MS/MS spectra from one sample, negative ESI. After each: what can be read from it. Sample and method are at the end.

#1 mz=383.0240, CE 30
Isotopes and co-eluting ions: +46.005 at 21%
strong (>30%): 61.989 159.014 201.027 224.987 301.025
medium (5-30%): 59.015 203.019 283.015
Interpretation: Low-mass fragments fit 59.015 C2H3O2-. Tentative formulas, best first: C9H12N4O11P-, score 0.30. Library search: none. tR 3.3 min.

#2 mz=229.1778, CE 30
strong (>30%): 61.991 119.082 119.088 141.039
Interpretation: Best ion formula, uncertain: C13H25O3-. A better scan would help confirm this. Some main peaks are unassigned, so the spectrum may be mixed. The spectrum may be mixed. tR 3.3 min.

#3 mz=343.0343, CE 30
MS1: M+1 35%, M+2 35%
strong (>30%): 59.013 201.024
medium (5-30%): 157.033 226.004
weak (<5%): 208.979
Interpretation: Low-mass fragments fit 59.013 C2H3O2-. No formula scored well. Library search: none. tR 3.4 min.

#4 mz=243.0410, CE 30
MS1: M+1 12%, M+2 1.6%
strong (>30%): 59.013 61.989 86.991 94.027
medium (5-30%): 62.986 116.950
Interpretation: The ion is C9H11N2O4S-. Likely class: Carboxylic acids and derivatives. A better scan would help confirm this. tR 3.4 min.
Annotated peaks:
59.013 C2H3O2-
86.991 C3H3OS-

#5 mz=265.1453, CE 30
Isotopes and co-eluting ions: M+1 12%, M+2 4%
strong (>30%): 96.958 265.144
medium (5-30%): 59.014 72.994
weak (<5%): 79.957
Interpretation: Low-mass fragments fit 72.994 C2HO3-, 59.014 C2H3O2-. No formula scored well. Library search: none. tR 3.4 min.

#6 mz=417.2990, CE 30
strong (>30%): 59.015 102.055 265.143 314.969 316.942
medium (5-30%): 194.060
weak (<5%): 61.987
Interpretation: Low-mass fragments fit 102.055 C4H8NO2-, 59.015 C2H3O2-. No formula scored well. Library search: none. The spectrum may be mixed. tR 3.4 min.

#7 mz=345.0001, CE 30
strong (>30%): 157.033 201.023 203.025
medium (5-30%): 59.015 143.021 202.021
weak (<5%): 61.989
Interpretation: Low-mass fragments fit 59.015 C2H3O2-. Tentative formulas, best first: C15H9N2O4S2-, score 0.48. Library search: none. The spectrum may be mixed. tR 3.4 min.

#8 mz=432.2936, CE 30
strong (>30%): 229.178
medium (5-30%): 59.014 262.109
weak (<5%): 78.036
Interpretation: Best ion formula, uncertain: C22H42NO7-. The spectrum may be mixed. tR 3.4 min.
Annotated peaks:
59.014 C2H3O2-
229.178 C13H25O3-

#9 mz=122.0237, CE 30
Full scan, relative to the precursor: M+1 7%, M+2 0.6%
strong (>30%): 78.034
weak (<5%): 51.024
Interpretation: Tentatively nicotinic acid, O=C(O)c1cccnc1 (C6H5NO2, [M-H]-). tR 3.4 min.
Possible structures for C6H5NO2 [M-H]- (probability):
0.52 nicotinic acid, O=C(O)c1cccnc1
0.16 Isonicotinic acid, O=C(O)c1ccncc1
0.05 5-cyanopent-2-ynoic acid, N#CCCC#CC(=O)O
0.27 none of these
Annotated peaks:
78.034 C5H4N- loss of CO2

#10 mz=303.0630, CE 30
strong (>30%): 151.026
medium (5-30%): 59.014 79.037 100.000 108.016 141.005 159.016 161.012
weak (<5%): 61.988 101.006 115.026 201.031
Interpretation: Best ion formula, uncertain: C11H15N2O6S-. Another ion of the same compound would help confirm this. The spectrum may be mixed. tR 3.4 min.
Annotated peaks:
59.014 C2H3O2-
151.026 C4H7O6-

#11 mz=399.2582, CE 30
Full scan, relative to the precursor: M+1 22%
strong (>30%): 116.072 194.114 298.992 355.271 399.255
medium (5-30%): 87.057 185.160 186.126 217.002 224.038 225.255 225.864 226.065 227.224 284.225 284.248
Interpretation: Mass differences fit CO2 to 355.271. Low-mass fragments fit 116.072 C5H10NO2-, 87.057 C3H7N2O-. No formula scored well. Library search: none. tR 3.4 min.

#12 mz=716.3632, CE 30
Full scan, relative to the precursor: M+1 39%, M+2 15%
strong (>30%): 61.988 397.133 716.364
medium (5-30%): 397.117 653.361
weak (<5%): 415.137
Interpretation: Tentative formulas, best first: C38H54NO12-, score 0.26. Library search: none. tR 3.4 min.

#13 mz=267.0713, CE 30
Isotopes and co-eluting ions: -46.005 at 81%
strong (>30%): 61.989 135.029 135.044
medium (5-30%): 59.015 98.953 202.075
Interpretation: The ion is C10H11N4O5-. A better scan would help confirm this. tR 3.4 min.
Annotated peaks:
59.015 C2H3O2-

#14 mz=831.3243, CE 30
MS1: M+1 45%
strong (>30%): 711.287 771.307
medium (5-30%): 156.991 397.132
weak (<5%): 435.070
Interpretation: Best ion formula, uncertain: C38H55O20-. A better scan would help confirm this. tR 3.4 min.
Annotated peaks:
711.287 C34H47O16-
771.307 C36H51O18- loss of C2H4O2

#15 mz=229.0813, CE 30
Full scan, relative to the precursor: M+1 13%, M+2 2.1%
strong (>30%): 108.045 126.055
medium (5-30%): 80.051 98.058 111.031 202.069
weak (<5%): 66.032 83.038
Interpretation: Best ion formula, uncertain: C9H13N2O5-. tR 3.4 min.
Annotated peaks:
80.051 C5H6N-
108.045 C6H6NO-
111.031 C2H7O5-
126.055 C6H8NO2-

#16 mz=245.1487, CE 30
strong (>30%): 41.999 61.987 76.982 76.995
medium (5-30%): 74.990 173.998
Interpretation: Best ion formula, uncertain: C11H21N2O4-. A better scan would help confirm this. Some main peaks are unassigned, so the spectrum may be mixed. The spectrum may be mixed. tR 3.5 min.

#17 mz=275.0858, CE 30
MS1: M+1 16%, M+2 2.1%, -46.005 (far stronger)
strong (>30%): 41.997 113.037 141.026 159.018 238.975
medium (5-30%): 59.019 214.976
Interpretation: Best ion formula, uncertain: C10H15N2O7-. Another ion of the same compound would help confirm this. tR 3.5 min.
Annotated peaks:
41.997 CNO-
113.037 C4H5N2O2-

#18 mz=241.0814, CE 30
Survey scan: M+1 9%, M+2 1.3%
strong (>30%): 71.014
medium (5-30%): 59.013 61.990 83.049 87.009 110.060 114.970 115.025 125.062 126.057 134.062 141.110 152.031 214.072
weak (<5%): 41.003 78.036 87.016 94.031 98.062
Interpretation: Best ion formula, uncertain: C10H13N2O5-. tR 3.5 min.
Annotated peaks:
41.003 C2HO-
59.013 C2H3O2-
71.014 C3H3O2-
78.036 C5H4N-
83.049 C5H7O-
87.009 C3H3O3-
98.062 C5H8NO-
110.060 C6H8NO-
125.062 C7H9O2-
126.057 C6H8NO2-
134.062 C8H8NO-
214.072 C9H12NO5- loss of HCN

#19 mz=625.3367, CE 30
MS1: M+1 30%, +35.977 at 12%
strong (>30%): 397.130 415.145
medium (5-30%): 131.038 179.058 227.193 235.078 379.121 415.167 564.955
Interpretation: Best ion formula, uncertain: C29H53O14-. A better scan would help confirm this. tR 3.5 min.
Annotated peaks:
179.058 C6H11O6-
235.078 C16H11O2-
379.121 C15H23O11-
397.130 C15H25O12-
415.145 C15H27O13-

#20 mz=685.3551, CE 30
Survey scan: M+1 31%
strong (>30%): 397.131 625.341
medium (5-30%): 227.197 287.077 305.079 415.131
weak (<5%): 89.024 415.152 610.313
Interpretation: Mass differences fit C2H4O2 to 625.341. No formula scored well. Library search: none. tR 3.5 min.

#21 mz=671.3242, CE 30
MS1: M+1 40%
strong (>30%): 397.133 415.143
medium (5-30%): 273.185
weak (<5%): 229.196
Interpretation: Best ion formula, uncertain: C33H51O14-. tR 3.5 min.
Annotated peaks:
273.185 C18H25O2-
397.133 C15H25O12-
415.143 C15H27O13-

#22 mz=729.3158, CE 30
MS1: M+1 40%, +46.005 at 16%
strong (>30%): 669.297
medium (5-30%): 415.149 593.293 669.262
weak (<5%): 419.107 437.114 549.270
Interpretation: Mass differences fit C2H4O2 to 669.297. Tentative formulas, best first: C44H45N2O8-, score 0.08. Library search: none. tR 3.5 min.

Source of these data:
Instrument: ABI Sciex 6600 TripleTOF
Preparation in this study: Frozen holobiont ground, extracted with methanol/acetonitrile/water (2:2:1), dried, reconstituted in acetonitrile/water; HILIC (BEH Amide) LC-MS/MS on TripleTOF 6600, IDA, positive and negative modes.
Sample metadata: method: HILIC, negative mode; run type: pooled QC; sample source: holobiont; chromatography: HILIC; ACQUITY UPLC BEH Amide (100 x 2.1mm,1.7um); material: Holobiont
Study: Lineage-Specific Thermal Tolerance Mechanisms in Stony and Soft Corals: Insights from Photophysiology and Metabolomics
